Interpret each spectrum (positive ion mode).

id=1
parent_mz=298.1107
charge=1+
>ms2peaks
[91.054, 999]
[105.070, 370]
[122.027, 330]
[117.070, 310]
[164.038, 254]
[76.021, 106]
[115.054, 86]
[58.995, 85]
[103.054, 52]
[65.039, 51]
By mass alone: 117.070 C9H9+, 115.054 C9H7+, 105.070 C8H9+, 91.054 C7H7+, 65.039 C5H5+. It comes off at 4.4 min.

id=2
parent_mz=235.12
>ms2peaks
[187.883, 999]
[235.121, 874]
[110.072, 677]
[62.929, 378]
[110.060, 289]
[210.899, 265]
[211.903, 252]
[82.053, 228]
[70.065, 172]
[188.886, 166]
By mass alone: 110.072 C5H8N3+, 110.060 C6H8NO+, 70.065 C4H8N+. It comes off at 5.2 min.

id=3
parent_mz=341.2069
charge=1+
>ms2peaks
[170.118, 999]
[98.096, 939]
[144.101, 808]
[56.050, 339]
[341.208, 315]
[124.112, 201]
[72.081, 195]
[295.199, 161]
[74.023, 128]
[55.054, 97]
By mass alone: 170.118 C9H16NO2+, 124.112 C8H14N+, 98.096 C6H12N+, 74.023 C2H4NO2+, 72.081 C4H10N+, 56.050 C3H6N+, 55.054 C4H7+. It comes off at 4.6 min.

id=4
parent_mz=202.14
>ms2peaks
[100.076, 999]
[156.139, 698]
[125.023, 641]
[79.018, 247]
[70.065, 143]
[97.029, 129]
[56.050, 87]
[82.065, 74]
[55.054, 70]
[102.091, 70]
Unassigned. It comes off at 4.5 min.

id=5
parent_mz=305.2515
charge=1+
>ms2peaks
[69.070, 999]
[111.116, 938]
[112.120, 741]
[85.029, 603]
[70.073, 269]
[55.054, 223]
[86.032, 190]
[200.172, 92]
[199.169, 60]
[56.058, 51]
Tentatively 2,2,4-Trimethyl-1,3-pentadienol diisobutyrate, CC(C)C(=O)OCC(C)(C)C(OC(=O)C(C)C)C(C)C (C16H30O4, [M+NH4]+). The selected precursor is its M+1 isotope peak. It comes off at 4.7 min.

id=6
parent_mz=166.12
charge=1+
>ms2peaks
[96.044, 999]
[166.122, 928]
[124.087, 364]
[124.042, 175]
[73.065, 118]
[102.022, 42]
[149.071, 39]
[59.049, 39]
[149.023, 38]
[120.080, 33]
By mass alone: 124.087 C6H10N3+, 73.065 C4H9O+. It comes off at 4.7 min.

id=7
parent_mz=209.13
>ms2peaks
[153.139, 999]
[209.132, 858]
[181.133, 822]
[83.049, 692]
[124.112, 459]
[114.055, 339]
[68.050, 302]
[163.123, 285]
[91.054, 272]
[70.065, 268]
By mass alone: 163.123 C10H15N2+, 153.139 C9H17N2+, 124.112 C8H14N+, 114.055 C5H8NO2+, 91.054 C7H7+, 83.049 C5H7O+, 70.065 C4H8N+, 68.050 C4H6N+. It comes off at 4.4 min.

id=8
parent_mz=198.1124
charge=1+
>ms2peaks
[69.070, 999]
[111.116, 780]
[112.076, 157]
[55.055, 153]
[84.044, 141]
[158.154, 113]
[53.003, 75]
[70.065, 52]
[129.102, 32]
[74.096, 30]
By mass alone: 112.076 C6H10NO+, 84.044 C4H6NO+, 70.065 C4H8N+, 69.070 C5H9+, 55.055 C4H7+. It comes off at 4.9 min.

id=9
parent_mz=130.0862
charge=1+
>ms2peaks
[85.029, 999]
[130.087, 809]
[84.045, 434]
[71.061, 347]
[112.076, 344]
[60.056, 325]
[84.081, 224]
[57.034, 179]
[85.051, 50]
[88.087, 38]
By mass alone: 112.076 C6H10NO+, 85.029 C4H5O2+, 84.081 C5H10N+, 84.045 C4H6NO+, 71.061 C3H7N2+, 57.034 C3H5O+. It comes off at 5.2 min.

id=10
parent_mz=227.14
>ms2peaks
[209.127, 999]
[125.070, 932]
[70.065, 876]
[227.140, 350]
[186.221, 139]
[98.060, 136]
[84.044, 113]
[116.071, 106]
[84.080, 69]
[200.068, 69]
By mass alone: 116.071 C5H10NO2+, 98.060 C5H8NO+, 84.044 C4H6NO+, 70.065 C4H8N+. It comes off at 5.5 min.

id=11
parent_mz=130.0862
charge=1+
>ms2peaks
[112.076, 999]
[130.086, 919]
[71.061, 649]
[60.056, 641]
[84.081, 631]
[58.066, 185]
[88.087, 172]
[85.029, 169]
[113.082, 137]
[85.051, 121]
By mass alone: 112.076 C6H10NO+, 88.087 C3H10N3+, 85.029 C4H5O2+, 84.081 C5H10N+, 71.061 C3H7N2+, 58.066 C3H8N+. It comes off at 6.3 min.

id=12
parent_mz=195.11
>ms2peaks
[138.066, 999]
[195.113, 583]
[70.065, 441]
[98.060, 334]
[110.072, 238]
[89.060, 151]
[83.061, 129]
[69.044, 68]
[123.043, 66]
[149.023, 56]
By mass alone: 138.066 C6H8N3O+, 98.060 C5H8NO+, 89.060 C4H9O2+, 83.061 C4H7N2+, 70.065 C4H8N+, 69.044 C3H5N2+. It comes off at 5.5 min.

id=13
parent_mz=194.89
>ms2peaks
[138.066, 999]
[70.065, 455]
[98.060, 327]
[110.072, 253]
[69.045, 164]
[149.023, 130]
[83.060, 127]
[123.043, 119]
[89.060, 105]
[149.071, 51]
Not annotated. It comes off at 5.3 min.

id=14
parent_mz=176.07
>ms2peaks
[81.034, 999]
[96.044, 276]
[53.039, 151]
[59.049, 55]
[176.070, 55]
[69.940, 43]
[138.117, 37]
By mass alone: 96.044 C5H6NO+, 81.034 C5H5O+, 59.049 C3H7O+, 53.039 C4H5+. It comes off at 5.9 min.

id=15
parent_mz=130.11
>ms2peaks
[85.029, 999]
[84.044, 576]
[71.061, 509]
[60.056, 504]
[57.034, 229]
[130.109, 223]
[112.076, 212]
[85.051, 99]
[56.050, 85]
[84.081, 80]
By mass alone: 84.081 C5H10N+, 71.061 C3H7N2+, 57.034 C3H5O+, 56.050 C3H6N+. It comes off at 4.8 min.

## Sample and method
Source: Homo sapiens
MS platform: Q Exactive
Study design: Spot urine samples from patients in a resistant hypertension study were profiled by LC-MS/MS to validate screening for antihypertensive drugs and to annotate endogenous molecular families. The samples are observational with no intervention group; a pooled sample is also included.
This injection: clinical group: resistant hypertension patients; smoking: NonSmoker; extract: chloroform/methanol/water (1:3:1); method: pHILIC, Q Exactive, positive mode MS/MS; material: urine
Title: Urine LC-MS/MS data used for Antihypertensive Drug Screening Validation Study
